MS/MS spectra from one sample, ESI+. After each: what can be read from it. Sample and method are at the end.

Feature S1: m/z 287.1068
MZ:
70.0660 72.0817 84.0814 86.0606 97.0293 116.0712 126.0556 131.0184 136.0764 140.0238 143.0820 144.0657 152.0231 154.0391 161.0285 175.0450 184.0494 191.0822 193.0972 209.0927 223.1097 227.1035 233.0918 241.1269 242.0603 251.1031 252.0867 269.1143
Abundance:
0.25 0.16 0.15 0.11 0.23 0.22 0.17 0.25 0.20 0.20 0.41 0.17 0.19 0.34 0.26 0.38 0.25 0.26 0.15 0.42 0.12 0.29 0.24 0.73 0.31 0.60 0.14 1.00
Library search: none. No formula scored well. Fragments with one fitting formula: 144.0657 C6H10NO3+, 143.0820 C6H11N2O2+, 136.0764 C8H10NO+, 126.0556 C6H8NO2+, 116.0712 C5H10NO2+, 97.0293 C5H5O2+, 86.0606 C4H8NO+, 84.0814 C5H10N+, 72.0817 C4H10N+, 70.0660 C4H8N+. RT = 286 s

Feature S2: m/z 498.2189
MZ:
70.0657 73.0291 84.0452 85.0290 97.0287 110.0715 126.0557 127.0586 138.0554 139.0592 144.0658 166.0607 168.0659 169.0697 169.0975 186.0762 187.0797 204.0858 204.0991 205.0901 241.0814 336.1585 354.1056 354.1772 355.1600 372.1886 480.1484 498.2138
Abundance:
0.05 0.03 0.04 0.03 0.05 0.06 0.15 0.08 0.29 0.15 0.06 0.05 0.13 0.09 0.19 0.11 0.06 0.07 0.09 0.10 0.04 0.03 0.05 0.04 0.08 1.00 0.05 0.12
Best ion formula, uncertain: C20H36NO13+. Confidence 0.53. RT = 286 s.
Fragment ions: 70.0657 = C4H8N+; 84.0452 = C4H6NO+; 97.0287 = C5H5O2+; 126.0557 = C6H8NO2+; 138.0554 = C7H8NO2+; 144.0658 = C6H10NO3+; 168.0659 = C8H10NO3+; 186.0762 = C8H12NO4+; 205.0901 = C15H11N+•; 354.1056 = C12H20NO11+; 372.1886 = C14H30NO10+

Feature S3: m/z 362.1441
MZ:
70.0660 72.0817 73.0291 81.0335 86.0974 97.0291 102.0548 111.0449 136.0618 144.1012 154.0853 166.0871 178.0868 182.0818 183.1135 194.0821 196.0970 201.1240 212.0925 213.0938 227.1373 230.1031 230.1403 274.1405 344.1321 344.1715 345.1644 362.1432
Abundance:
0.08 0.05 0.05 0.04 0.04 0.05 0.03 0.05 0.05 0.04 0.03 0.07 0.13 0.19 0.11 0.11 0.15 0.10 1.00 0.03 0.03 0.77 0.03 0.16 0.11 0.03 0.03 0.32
Likely formula C15H23NO9 ([M+H]+, ion C15H24NO9+). Confidence 0.82. RT = 286 s.
Fragment ions: 70.0660 = C4H8N+; 72.0817 = C4H10N+; 73.0291 = C3H5O2+; 97.0291 = C5H5O2+; 111.0449 = C6H7O2+; 136.0618 = C4H10NO4+; 166.0871 = C9H12NO2+; 178.0868 = C10H12NO2+; 182.0818 = C9H12NO3+; 194.0821 = C10H12NO3+; 196.0970 = C10H14NO3+; 212.0925 = C10H14NO4+; 230.1031 = C10H16NO5+; 362.1432 = precursor

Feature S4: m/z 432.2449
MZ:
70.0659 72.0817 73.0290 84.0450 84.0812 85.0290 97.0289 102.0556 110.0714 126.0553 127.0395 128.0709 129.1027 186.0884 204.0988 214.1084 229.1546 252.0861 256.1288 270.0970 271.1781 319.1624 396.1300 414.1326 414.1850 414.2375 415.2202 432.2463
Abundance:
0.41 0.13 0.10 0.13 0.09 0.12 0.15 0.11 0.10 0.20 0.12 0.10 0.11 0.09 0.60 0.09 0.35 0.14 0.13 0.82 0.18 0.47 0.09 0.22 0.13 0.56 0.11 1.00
Likely formula C18H33N5O7 ([M+H]+, ion C18H34N5O7+). Confidence 0.82. RT = 286 s.
Fragment ions: 70.0659 = C4H8N+; 72.0817 = C4H10N+; 73.0290 = C3H5O2+; 84.0450 = C4H6NO+; 84.0812 = C5H10N+; 85.0290 = C4H5O2+; 97.0289 = C5H5O2+; 102.0556 = C4H8NO2+; 110.0714 = C5H8N3+; 126.0553 = C6H8NO2+; 127.0395 = C6H7O3+; 128.0709 = C6H10NO2+; 129.1027 = C6H13N2O+; 186.0884 = C7H12N3O3+; 204.0988 = C7H14N3O4+; 214.1084 = C10H16NO4+; 270.0970 = C10H14N4O5+•; 271.1781 = C12H23N4O3+; 319.1624 = C12H23N4O6+; 414.2375 = C18H32N5O6+ (H2O lost); 415.2202 = C18H31N4O7+ (NH3 lost); 432.2463 = precursor

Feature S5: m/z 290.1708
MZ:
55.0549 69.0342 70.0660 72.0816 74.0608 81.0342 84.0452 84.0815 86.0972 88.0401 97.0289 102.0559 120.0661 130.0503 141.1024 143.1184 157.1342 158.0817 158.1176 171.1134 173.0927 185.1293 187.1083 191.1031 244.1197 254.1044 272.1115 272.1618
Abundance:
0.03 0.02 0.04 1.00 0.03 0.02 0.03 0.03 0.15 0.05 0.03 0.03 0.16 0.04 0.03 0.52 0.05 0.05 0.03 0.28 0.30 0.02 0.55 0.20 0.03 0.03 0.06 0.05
Tentatively Val-Ala-Thr, CC(NC(=O)C(N)C(C)C)C(=O)NC(C(=O)O)C(C)O or a related isomer (C12H23N3O5, [M+H]+). Confidence 0.54. RT = 287 s.
Structure candidates for C12H23N3O5 [M+H]+, most likely first: Val-Ala-Thr, CC(NC(=O)C(N)C(C)C)C(=O)NC(C(=O)O)C(C)O: 54%; Ala-Val-Thr, CC(N)C(=O)NC(C(=O)NC(C(=O)O)C(C)O)C(C)C: 3%; not listed: 43%
Fragment ions: 70.0660 = C4H8N+; 72.0816 = C4H10N+; 86.0972 = C5H12N+; 88.0401 = C3H6NO2+; 120.0661 = C4H10NO3+; 130.0503 = C5H8NO3+; 143.1184 = C7H15N2O+; 157.1342 = C8H17N2O+; 158.0817 = C7H12NO3+; 171.1134 = C8H15N2O2+; 173.0927 = C7H13N2O3+; 187.1083 = C8H15N2O3+; 191.1031 = C7H15N2O4+ (C5H9NO lost); 272.1618 = C12H22N3O4+ (H2O lost)

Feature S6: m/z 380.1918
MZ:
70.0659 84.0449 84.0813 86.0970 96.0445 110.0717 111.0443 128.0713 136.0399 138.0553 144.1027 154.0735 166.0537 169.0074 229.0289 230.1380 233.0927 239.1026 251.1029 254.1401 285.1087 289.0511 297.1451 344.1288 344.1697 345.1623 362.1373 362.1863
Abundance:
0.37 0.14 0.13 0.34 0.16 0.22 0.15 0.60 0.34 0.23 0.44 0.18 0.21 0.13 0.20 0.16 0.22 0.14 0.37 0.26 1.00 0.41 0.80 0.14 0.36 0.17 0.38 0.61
Best ion formula, uncertain: C17H26N5O5+. Another ion of the same compound would help confirm this. Confidence 0.57. RT = 286 s.
Fragment ions: 70.0659 = C4H8N+; 84.0449 = C4H6NO+; 84.0813 = C5H10N+; 86.0970 = C5H12N+; 96.0445 = C5H6NO+; 110.0717 = C5H8N3+; 111.0443 = C6H7O2+; 128.0713 = C6H10NO2+; 136.0399 = C7H6NO2+; 138.0553 = C7H8NO2+; 144.1027 = C7H14NO2+; 154.0735 = C5H8N5O+; 166.0537 = C11H6N2+•; 233.0927 = C12H13N2O3+; 239.1026 = C9H13N5O3+•; 251.1029 = C12H15N2O4+; 254.1401 = C13H20NO4+; 285.1087 = C10H15N5O5+•; 297.1451 = C14H21N2O5+ (C3H5N3 lost)

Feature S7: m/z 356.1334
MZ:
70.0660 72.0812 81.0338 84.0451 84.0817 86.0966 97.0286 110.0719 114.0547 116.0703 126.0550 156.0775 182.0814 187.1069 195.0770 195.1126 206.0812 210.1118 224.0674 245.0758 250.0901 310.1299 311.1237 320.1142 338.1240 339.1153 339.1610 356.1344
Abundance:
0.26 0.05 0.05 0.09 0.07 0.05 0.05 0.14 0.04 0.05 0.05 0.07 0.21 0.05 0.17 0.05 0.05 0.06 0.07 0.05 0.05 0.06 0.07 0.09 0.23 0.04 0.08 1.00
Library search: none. No formula scored well. Precursor loses H2O to 338.1240, 2 H2O to 320.1142, CH2O2 to 310.1299. Fragments with one fitting formula: 156.0775 C6H10N3O2+, 110.0719 C5H8N3+, 97.0286 C5H5O2+, 86.0966 C5H12N+, 84.0817 C5H10N+, 84.0451 C4H6NO+, 81.0338 C5H5O+, 72.0812 C4H10N+, 70.0660 C4H8N+. RT = 286 s

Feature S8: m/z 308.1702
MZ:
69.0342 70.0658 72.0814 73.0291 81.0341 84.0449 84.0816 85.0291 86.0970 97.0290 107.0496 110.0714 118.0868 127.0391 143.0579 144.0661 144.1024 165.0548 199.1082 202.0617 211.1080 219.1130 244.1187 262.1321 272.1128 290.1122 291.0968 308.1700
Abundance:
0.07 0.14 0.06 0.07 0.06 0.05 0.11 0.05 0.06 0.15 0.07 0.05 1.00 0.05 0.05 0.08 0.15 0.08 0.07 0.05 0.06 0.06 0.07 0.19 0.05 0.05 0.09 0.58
Best ion formula, uncertain: C13H26NO7+. This spectrum alone may not be enough to confirm it. Confidence 0.75. RT = 286 s.
Fragment ions: 69.0342 = C4H5O+; 73.0291 = C3H5O2+; 81.0341 = C5H5O+; 85.0291 = C4H5O2+; 97.0290 = C5H5O2+; 107.0496 = C7H7O+; 127.0391 = C6H7O3+; 165.0548 = C9H9O3+; 244.1187 = C11H18NO5+ (C2H8O2 lost); 308.1700 = precursor

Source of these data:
Source given for the study: cereal vinegar sediment (food)
Acquired on: Q Exactive HF-X
Extract: 80% methanol
Material: cereal vinegar sediment
Method: positive mode, HSS T3, Q Exactive HF-X
Project: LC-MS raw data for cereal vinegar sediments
